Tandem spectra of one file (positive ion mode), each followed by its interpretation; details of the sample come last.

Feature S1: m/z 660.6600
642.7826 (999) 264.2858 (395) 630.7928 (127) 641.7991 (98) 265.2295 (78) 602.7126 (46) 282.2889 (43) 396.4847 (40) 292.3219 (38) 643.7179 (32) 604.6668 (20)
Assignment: Ion formula C44H86NO2+; adduct and structure open. This scan alone may not settle the call. Much of the strong signal is not assigned to this ion. RT = 65.7 min

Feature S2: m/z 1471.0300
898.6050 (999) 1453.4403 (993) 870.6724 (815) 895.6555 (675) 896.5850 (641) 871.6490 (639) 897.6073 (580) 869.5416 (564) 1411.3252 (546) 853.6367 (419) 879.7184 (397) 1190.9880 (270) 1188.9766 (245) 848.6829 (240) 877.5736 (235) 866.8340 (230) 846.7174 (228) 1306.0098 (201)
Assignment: Tentative composition C81H150NO17P2+. Much of the strong signal is not assigned to this ion. RT = 65.7 min

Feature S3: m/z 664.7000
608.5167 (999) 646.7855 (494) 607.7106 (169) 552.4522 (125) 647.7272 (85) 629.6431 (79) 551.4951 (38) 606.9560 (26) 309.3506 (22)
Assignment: Reads as inorganic or metal-containing ion. This scan alone may not settle the call. (p = 0.74). RT = 65.7 min

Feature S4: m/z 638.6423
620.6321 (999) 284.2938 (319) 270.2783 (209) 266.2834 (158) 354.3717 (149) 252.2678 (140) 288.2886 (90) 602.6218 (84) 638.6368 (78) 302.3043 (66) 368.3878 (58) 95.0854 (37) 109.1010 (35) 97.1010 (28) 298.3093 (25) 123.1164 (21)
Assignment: A weak lead: Cer 41:0;O2, C41H83NO3, [M+H]+. (p = 0.54). RT = 65.7 min.
Peak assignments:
252.2678 C17H34N+
266.2834 C18H36N+
270.2783 C17H36NO+
284.2938 C18H38NO+
288.2886 C17H38NO2+
302.3043 C18H40NO2+
354.3717 C23H48NO+
368.3878 C24H50NO+
602.6218 C41H80NO+ (2 H2O lost)
620.6321 C41H82NO2+ (H2O lost)
638.6368 C41H84NO3+ (precursor)

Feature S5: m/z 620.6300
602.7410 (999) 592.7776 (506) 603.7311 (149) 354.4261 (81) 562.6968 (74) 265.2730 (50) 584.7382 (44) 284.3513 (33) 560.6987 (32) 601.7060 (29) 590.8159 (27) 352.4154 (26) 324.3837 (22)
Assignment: Tentative composition C41H82NO2+. Another ion of the same compound would help confirm this. RT = 65.8 min

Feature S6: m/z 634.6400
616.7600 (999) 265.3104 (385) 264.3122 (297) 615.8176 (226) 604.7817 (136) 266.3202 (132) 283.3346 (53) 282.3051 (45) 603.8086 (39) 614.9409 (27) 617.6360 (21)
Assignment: Reads as inorganic or metal-containing ion. This scan alone may not settle the call. (p = 0.78). RT = 65.8 min

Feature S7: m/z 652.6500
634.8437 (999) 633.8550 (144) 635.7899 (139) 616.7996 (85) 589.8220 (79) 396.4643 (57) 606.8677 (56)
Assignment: Reads as inorganic or metal-containing ion. This scan alone may not settle the call. (p = 0.69). RT = 65.8 min

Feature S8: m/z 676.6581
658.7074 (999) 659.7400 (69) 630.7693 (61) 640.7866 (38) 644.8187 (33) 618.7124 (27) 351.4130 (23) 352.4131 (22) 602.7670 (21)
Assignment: Ion formula C44H86NO3+; adduct and structure open. This scan alone may not settle the call. RT = 65.9 min

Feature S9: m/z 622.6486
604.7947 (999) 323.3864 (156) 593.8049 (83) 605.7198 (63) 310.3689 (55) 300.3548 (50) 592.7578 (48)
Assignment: Tentative composition C41H84NO2+. This scan alone may not settle the call. RT = 65.9 min

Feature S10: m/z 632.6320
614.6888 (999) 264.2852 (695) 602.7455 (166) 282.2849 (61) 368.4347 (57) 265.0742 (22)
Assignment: Tentative composition C42H82NO2+. This scan alone may not settle the call. Much of the strong signal is not assigned to this ion. RT = 65.9 min

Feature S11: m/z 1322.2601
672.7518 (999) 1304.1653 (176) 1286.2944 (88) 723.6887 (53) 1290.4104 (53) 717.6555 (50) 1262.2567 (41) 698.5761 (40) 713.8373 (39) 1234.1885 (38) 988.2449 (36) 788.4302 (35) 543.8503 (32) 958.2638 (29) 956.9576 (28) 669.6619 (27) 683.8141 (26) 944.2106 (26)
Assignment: Tentative composition C84H166N2NaO6+. Another ion of the same compound would help confirm this. Much of the strong signal is not assigned to this ion. RT = 66.0 min

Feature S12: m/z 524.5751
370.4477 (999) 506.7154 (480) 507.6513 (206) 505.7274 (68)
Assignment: Tentative composition C35H74NO+. RT = 66.0 min

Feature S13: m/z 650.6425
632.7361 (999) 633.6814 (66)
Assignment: Tentative composition C42H84NO3+. This scan alone may not settle the call. RT = 66.1 min

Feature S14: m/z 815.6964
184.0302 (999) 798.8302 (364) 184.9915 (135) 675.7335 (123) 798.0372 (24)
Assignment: A weak lead: SM 42:1;O2, C47H95N2O6P, [M+H]+. (p = 0.63). RT = 66.1 min

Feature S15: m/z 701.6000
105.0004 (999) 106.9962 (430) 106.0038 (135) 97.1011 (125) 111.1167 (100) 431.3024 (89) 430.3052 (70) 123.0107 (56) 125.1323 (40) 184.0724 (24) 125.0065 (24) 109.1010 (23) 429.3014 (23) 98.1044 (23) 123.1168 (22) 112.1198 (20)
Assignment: Fragments with one fitting formula: 111.1167 C8H15+, 97.1011 C7H13+. RT = 66.2 min

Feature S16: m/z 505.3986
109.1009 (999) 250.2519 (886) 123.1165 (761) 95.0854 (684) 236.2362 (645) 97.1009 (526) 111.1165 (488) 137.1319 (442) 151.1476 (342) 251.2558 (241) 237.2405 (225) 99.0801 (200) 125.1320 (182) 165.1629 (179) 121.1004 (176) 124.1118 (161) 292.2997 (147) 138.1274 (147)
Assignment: Fragments with one fitting formula: 151.1476 C11H19+, 138.1274 C9H16N+, 137.1319 C10H17+, 125.1320 C9H17+, 124.1118 C8H14N+, 123.1165 C9H15+, 111.1165 C8H15+, 109.1009 C8H13+, 97.1009 C7H13+, 95.0854 C7H11+. Candidate ion formulas, none certain: C30H53N2O4+ (92% of fragment height). RT = 66.2 min

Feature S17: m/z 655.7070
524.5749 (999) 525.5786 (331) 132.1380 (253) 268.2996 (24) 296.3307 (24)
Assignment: Reads as inorganic or metal-containing ion. (p = 0.80). RT = 66.3 min

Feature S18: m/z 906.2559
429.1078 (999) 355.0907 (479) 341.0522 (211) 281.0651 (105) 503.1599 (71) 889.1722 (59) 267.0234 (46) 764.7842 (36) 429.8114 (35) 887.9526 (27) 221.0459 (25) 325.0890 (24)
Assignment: Reads as siloxane background ion. This scan alone may not settle the call. (p = 0.93). RT = 66.4 min

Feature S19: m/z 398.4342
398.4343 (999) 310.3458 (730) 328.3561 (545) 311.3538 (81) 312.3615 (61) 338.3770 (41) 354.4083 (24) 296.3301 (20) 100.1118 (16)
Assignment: Tentative composition C26H56NO+. This scan alone may not settle the call. (p = 0.75). RT = 66.4 min.
Peak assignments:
310.3458 C21H44N+ (C5H12O lost)
312.3615 C21H46N+ (C5H10O lost)
328.3561 C21H46NO+ (C5H10 lost)
338.3770 C23H48N+ (C3H8O lost)
398.4343 C26H56NO+ (precursor)

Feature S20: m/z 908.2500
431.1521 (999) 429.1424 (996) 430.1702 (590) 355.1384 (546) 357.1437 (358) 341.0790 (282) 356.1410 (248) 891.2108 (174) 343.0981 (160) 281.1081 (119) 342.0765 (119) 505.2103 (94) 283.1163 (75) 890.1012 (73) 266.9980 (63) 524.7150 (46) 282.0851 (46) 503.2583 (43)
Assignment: Reads as siloxane background ion. This scan alone may not settle the call. (p = 0.93). RT = 66.4 min

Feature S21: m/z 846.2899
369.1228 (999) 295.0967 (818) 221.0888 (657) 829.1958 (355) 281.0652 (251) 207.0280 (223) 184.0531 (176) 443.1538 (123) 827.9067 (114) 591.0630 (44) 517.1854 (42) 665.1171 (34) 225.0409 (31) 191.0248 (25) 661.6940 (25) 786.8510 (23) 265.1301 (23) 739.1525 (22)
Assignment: Reads as siloxane background ion. This scan alone may not settle the call. (p = 0.93). RT = 66.4 min

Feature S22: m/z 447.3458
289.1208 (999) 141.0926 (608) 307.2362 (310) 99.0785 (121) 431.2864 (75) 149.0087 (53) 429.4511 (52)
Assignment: Ion C28H47O4+, likely [M+H]+ of C28H46O4; structure open. Much of the strong signal is not assigned to this ion. RT = 66.5 min

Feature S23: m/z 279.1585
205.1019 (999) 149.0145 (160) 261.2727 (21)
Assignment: Tentative composition C16H23O4+. RT = 66.5 min

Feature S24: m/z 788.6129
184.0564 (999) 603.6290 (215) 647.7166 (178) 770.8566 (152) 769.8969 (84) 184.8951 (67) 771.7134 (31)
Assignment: Tentative composition C44H87NO8P+. This scan alone may not settle the call. RT = 66.5 min

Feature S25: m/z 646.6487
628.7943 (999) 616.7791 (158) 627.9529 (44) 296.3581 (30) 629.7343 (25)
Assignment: Ion formula C43H84NO2+; adduct and structure open. This scan alone may not settle the call. Much of the strong signal is not assigned to this ion. RT = 66.5 min

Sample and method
Source: Homo sapiens
MS platform: LTQ Orbitrap Velos
Sample metadata: material: primary lung fibroblasts; method: lipidomics LC-MS/MS, HSST3 column, positive mode; treatment: mock infection (control); time: 48 h
Study: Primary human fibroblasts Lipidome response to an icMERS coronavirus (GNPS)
